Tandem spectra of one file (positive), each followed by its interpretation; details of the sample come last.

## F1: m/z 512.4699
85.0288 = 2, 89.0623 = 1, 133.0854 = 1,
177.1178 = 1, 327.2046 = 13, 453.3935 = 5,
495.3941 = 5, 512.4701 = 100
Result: Tentative composition C31H62NO4+. It comes off at 5.4 min.

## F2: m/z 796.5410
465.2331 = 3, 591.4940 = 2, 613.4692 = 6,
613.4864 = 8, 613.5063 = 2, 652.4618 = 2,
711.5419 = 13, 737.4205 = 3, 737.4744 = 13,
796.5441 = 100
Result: Composition C42H80NNaO9P+; not identified further. It comes off at 5.5 min.

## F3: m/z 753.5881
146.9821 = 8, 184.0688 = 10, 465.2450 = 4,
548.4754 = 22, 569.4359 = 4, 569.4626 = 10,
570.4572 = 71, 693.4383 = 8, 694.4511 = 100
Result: Tentative composition C43H82N2O6P+. This scan alone may not settle the call. It comes off at 5.6 min.

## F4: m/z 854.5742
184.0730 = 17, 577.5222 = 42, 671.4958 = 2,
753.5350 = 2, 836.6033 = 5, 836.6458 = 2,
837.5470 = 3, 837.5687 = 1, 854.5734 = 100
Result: Tentative composition C43H85NO13P+. Estimated probability 0.59. It comes off at 5.6 min.
Assigned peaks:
  854.5734 C43H85NO13P+ (precursor)
  837.5470 C43H82O13P+ loss of NH3
  577.5222 C37H69O4+
  184.0730 C5H15NO4P+

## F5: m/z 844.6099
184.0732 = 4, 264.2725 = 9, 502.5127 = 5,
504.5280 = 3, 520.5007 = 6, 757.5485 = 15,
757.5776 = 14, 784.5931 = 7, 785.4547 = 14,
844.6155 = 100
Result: Tentative composition C46H86NO12+. This scan alone may not settle the call. It comes off at 5.8 min.

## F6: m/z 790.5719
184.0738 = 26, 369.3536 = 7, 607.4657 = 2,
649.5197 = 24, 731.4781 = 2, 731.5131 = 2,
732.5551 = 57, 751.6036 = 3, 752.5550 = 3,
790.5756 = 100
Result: Tentative composition C46H81NO7P+. This scan alone may not settle the call. It comes off at 6.1 min.

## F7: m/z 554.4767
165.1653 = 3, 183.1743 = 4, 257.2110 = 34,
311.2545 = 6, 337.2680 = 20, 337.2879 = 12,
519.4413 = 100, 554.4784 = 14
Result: C33H64NO5+; most likely C33H60O5 as [M+NH4]+. No structure assigned. This scan alone may not settle the call. Estimated probability 0.88. It comes off at 6.4 min.
Assigned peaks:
  554.4784 C33H64NO5+ (precursor)
  519.4413 C33H59O4+ loss of H2O + NH3
  257.2110 C15H29O3+
  183.1743 C12H23O+

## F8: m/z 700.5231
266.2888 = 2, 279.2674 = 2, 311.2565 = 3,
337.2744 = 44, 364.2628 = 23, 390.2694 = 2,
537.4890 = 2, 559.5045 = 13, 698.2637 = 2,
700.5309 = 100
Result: A weak lead: PE O-34:3, C39H74NO7P, [M+H]+. Estimated probability 0.57. It comes off at 6.6 min.
Assigned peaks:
  700.5309 C39H75NO7P+ (precursor)
  537.4890 C34H65O4+
  337.2744 C21H37O3+
  279.2674 C19H35O+

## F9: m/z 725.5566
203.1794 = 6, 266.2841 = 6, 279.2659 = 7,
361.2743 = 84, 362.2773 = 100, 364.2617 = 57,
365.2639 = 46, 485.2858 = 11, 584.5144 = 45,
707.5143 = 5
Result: Formula candidates: C39H79N2NaO6P+ (83% of fragment height). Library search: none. It comes off at 6.7 min.

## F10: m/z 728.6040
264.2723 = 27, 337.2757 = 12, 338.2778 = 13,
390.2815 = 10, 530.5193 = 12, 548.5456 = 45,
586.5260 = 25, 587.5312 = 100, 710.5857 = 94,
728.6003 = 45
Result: Tentative composition C42H82NO8+. This scan alone may not settle the call. It comes off at 6.8 min.

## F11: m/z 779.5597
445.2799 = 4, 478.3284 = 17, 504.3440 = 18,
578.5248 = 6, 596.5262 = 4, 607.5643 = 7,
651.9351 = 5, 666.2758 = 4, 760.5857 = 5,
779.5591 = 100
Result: Tentative composition C40H80N2O10P+. This scan alone may not settle the call. Estimated probability 0.65. It comes off at 6.8 min.
Assigned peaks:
  779.5591 C40H80N2O10P+ (precursor)
  607.5643 C39H75O4+
  596.5262 C36H70NO5+
  504.3440 C26H51NO6P+
  478.3284 C24H49NO6P+

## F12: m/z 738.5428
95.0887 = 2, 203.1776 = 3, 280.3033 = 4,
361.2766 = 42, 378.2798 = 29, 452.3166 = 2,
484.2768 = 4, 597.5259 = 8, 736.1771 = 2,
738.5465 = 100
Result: C42H77NO7P+; most likely C42H76NO7P as [M+H]+. No structure assigned. Class: Glycerophospholipids. This scan alone may not settle the call. Estimated probability 0.83. It comes off at 6.9 min.
Assigned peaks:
  738.5465 C42H77NO7P+ (precursor)
  597.5259 C40H69O3+
  452.3166 C22H47NO6P+
  361.2766 C23H37O3+

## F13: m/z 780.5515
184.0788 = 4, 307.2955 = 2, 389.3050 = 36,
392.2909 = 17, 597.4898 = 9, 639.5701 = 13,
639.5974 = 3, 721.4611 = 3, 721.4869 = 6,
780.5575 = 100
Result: Tentative composition C44H79NO8P+. Estimated probability 0.79. It comes off at 7.6 min.
Assigned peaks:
  780.5575 C44H79NO8P+ (precursor)
  639.5701 C43H75O3+
  392.2909 C24H40O4+•
  389.3050 C25H41O3+

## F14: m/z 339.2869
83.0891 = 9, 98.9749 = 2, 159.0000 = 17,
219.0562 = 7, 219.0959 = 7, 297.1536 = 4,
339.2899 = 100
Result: Composition C21H39O3+; not identified further. May be an in-source fragment. It comes off at 8.0 min.

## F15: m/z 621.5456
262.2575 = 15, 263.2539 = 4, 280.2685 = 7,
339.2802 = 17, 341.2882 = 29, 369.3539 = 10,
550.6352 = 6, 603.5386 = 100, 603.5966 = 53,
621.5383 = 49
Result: Tentative composition C39H73O5+. It comes off at 8.1 min.

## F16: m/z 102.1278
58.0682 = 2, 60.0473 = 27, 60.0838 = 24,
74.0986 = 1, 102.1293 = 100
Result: Tentative composition C6H16N+. It comes off at 8.3 min.

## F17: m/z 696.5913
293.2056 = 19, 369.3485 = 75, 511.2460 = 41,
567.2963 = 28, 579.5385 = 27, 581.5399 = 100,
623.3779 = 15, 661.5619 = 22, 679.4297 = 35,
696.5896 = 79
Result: Tentative composition C45H78NO4+. This scan alone may not settle the call. It comes off at 8.3 min.

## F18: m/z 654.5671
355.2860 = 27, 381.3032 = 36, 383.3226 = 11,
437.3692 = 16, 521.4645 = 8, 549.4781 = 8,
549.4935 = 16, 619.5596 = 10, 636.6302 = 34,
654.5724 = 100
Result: Composition C39H76NO6+; not identified further. This scan alone may not settle the call. Estimated probability 0.94. It comes off at 8.4 min.
Assigned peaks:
  654.5724 C39H76NO6+ (precursor)
  549.4935 C38H63NO+•
  549.4781 C34H63NO4+•
  381.3032 C23H41O4+
  355.2860 C21H39O4+

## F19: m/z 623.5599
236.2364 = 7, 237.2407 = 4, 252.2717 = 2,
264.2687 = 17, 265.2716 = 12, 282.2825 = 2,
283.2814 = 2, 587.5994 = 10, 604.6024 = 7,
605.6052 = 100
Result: Composition C39H75O5+; not identified further. Some main peaks are unassigned, so the spectrum may be mixed. It comes off at 8.5 min.

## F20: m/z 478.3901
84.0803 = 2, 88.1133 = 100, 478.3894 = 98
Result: Tentative composition C29H52NO4+. This scan alone may not settle the call. Estimated probability 0.66. It comes off at 8.5 min.
Assigned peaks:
  478.3894 C29H52NO4+ (precursor)
  88.1133 C5H14N+

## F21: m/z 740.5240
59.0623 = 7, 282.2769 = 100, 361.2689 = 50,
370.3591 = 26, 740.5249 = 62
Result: Tentative composition C41H75NO8P+. It comes off at 8.5 min.

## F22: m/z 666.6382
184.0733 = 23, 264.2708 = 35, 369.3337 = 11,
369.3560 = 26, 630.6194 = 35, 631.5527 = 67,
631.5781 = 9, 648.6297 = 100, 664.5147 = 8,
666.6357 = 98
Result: Precursor loses H2O to 648.6297, 2 H2O to 630.6194. Formula: undetermined. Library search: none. It comes off at 8.7 min.

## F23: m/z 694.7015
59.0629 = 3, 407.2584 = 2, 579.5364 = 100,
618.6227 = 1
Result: Reads as inorganic or metal-containing ion. Estimated probability 0.65. It comes off at 8.7 min.

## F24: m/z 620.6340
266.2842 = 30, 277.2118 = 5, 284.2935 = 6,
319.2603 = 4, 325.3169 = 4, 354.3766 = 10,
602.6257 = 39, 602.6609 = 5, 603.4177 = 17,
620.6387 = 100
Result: Tentative composition C41H82NO2+. Another ion of the same compound would help confirm this. Estimated probability 0.52. It comes off at 8.7 min.
Assigned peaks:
  620.6387 C41H82NO2+ (precursor)
  602.6257 C41H80NO+ loss of H2O
  266.2842 C18H36N+

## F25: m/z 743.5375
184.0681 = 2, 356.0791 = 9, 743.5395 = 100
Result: Composition C47H76KO4+; not identified further. Another ion of the same compound would help confirm this. It comes off at 8.8 min.

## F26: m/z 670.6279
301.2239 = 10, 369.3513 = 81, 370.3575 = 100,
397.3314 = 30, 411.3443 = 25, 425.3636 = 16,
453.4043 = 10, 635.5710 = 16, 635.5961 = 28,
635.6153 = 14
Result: Formula: undetermined. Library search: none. It comes off at 8.9 min.

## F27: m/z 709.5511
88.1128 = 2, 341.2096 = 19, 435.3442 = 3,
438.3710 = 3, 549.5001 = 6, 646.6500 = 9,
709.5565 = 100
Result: Probably CE 20:5;O, C47H74O3, as [M+Na]+. Another ion of the same compound would help confirm this. Estimated probability 0.74. It comes off at 9.0 min.
Assigned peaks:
  709.5565 C47H74NaO3+ (precursor)
  549.5001 C37H66NaO+
  341.2096 C20H30NaO3+

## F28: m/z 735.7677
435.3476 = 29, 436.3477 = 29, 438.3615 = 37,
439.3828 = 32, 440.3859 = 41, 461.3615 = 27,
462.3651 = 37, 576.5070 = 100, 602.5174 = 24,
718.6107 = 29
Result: Formula: undetermined. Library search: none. It comes off at 9.0 min.

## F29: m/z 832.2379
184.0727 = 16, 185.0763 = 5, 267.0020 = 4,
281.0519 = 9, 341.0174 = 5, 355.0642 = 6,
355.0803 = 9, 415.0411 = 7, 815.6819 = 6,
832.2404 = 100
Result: Reads as siloxane background ion. This scan alone may not settle the call. Estimated probability 0.93. It comes off at 9.1 min.

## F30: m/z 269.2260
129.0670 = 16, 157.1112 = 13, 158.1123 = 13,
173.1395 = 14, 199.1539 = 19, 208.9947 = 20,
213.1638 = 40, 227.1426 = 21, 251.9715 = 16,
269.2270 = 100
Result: Precursor loses C4H8 to 213.1638. Formula: undetermined. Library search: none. It comes off at 9.1 min.

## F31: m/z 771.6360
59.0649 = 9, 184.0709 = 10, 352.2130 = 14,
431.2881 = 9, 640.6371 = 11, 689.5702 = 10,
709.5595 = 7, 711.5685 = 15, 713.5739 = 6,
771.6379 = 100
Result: A weak lead: SM 39:2;O2, C44H87N2O6P, [M+H]+. It comes off at 9.2 min.

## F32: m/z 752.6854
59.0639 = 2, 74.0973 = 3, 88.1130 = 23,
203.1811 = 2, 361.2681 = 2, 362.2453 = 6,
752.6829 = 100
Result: Fragments with one fitting formula: 88.1130 C5H14N+, 74.0973 C4H12N+. Formula: undetermined. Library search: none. It comes off at 9.2 min.

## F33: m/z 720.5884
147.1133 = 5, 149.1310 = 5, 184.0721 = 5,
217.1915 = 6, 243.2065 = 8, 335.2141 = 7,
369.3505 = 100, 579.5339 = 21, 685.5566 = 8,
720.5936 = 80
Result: [M+NH4]+ of C47H74O4; best candidate, uncertain: CCCCCC(O)C=CC1C(=O)C=CC1CC=CCCCC(=O)OC1CCC2(C)C(=CCC3C2CCC2(C)C(C(C)CCCC(C)C)CCC32)C1. This scan alone may not settle the call. Estimated probability 0.55. It comes off at 9.3 min.
Assigned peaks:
  720.5936 C47H78NO4+ (precursor)
  685.5566 C47H73O3+ loss of H2O + NH3
  579.5339 C37H71O4+
  369.3505 C27H45+
Structure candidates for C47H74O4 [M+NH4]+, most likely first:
  CCCCCC(O)C=CC1C(=O)C=CC1CC=CCCCC(=O)OC1CCC2(C)C(=CCC3C2CCC2(C)C(C(C)CCCC(C)C)CCC32)C1 (0.55)
  other (0.45)

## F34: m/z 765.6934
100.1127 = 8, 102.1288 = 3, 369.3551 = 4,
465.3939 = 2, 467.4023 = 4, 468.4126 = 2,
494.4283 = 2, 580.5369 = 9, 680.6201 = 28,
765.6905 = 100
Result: Fragments with one fitting formula: 102.1288 C6H16N+, 100.1127 C6H14N+. Formula: undetermined. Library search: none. It comes off at 9.3 min.

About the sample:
Method: QTOF positive mode
Run type: pooled QC
Project: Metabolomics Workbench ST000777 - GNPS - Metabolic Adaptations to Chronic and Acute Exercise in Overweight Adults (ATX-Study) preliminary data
